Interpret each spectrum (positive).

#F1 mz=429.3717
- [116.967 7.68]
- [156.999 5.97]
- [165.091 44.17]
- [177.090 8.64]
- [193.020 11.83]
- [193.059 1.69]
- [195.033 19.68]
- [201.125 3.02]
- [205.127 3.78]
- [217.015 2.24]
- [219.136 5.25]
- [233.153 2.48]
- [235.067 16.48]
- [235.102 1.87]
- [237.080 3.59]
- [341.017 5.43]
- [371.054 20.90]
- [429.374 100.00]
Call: Composition C29H49O2+; not identified further. A better scan would help confirm this. Observed at 515 s.

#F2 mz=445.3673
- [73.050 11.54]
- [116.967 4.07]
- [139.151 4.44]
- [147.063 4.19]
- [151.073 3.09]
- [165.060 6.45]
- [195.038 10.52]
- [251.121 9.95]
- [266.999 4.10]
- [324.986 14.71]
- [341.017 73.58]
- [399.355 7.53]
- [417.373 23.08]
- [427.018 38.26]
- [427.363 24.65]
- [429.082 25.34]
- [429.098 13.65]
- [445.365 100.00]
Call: Reads as siloxane background ion. Estimated probability 0.95. Observed at 515 s.

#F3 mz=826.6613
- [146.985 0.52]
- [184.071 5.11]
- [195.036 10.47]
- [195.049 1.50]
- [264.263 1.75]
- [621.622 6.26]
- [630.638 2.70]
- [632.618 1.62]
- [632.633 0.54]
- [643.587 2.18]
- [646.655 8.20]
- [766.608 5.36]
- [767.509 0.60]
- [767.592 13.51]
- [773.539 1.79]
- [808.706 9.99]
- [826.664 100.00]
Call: Probably PC O-38:0, C46H94NO7P, as [M+Na]+. Another ion of the same compound would help confirm this. Estimated probability 0.76. Observed at 518 s.
Assigned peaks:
  766.608: C43H86NNaO6P+ (C3H8O lost)
  767.592: C43H85NaO7P+ (C3H9N lost)
  826.664: precursor

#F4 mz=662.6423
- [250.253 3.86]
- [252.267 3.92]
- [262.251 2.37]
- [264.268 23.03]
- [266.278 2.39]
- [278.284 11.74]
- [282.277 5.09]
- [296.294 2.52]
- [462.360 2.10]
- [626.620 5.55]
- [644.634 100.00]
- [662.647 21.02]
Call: Tentatively the lipid Cer 43:2;O2 (C43H83NO3, [M+H]+). Estimated probability 0.58. Observed at 520 s.
Assigned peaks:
  264.268: C18H34N+
  278.284: C19H36N+
  644.634: C43H82NO2+ (H2O lost)
  662.647: precursor

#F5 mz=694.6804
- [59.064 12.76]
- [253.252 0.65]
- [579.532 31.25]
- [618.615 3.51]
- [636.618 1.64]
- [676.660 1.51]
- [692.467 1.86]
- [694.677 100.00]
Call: Reads as inorganic or metal-containing ion. Estimated probability 0.80. Observed at 520 s.

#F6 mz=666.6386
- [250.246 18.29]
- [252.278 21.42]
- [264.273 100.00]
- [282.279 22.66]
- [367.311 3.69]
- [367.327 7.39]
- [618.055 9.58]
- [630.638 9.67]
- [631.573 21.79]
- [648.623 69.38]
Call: Tentative composition C42H84NO4+. A better scan would help confirm this. Some main peaks are unassigned, so the spectrum may be mixed. Observed at 522 s.

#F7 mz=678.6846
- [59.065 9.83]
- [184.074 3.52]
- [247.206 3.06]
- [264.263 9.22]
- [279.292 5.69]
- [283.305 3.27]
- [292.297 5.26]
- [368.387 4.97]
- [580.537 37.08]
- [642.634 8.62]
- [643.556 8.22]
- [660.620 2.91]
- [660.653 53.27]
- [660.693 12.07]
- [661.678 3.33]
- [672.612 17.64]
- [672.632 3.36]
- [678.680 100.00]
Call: Reads as inorganic or metal-containing ion. Estimated probability 0.65. Observed at 531 s.

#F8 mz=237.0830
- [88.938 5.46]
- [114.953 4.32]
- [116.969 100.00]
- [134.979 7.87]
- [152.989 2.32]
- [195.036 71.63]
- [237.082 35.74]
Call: Likely calcium adduct ion: CaC8H21O3S+. Estimated probability 0.93. Observed at 532 s.

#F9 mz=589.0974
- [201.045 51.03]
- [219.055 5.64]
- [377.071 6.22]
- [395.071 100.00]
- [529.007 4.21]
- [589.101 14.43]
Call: Formula candidates: C18H25N2O20+ 0.09. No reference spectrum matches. Observed at 535 s.

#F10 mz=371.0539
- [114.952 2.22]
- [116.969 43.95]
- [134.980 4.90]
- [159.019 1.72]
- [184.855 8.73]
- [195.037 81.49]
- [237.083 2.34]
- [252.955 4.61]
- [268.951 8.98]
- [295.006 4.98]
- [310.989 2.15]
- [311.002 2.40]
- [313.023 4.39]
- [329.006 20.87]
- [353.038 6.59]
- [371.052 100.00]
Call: Reads as metal adduct ion. Estimated probability 0.78. Observed at 537 s.

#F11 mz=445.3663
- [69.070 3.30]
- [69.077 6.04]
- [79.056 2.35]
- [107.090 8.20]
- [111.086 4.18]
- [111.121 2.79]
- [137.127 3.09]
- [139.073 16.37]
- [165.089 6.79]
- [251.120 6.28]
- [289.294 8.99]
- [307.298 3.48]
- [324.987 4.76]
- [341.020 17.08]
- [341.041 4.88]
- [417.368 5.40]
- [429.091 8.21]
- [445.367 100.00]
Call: Tentative composition C29H49O3+. A better scan would help confirm this. Observed at 537 s.

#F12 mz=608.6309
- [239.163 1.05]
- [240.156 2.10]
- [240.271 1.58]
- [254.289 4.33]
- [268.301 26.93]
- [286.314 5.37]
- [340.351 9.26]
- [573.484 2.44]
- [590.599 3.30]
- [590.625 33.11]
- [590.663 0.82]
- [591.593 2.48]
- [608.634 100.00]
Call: Mass differences fit H2O to 590.625. Formula candidates: C40H82NO2+ 0.69. Under C40H82NO2+: fragment formulas: 590.625 C40H80NO+, 268.301 C18H38N+. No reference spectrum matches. Observed at 537 s.

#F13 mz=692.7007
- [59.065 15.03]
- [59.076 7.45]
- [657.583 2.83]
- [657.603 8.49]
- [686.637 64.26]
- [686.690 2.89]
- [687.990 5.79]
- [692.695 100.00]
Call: Reads as inorganic or metal-containing ion. A better scan would help confirm this. Estimated probability 0.77. Observed at 542 s.

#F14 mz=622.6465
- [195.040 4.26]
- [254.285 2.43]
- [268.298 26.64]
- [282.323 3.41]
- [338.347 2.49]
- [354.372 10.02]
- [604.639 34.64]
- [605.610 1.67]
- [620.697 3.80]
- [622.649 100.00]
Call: C41H84NO2+; most likely C41H83NO2 as [M+H]+. No structure assigned. A better scan would help confirm this. Estimated probability 0.86. Observed at 545 s.
Assigned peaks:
  254.285: C17H36N+
  354.372: C23H48NO+
  604.639: C41H82NO+ (H2O lost)
  622.649: precursor

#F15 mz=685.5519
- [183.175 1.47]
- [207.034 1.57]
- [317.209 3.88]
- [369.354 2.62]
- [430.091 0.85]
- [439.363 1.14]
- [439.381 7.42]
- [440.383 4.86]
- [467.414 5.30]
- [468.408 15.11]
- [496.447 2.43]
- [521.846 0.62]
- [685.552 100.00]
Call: Tentative composition C45H74NaO3+. Another ion of the same compound would help confirm this. Observed at 545 s.

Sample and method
Organism or sample type: Homo sapiens
Study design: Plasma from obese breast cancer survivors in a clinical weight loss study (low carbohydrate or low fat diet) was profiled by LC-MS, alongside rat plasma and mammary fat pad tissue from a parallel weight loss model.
Method: QTOF positive mode
Material: plasma
Study: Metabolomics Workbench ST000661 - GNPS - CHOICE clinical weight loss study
Keywords: Metabolomics Workbench, ST000661, MS analysis
Accession: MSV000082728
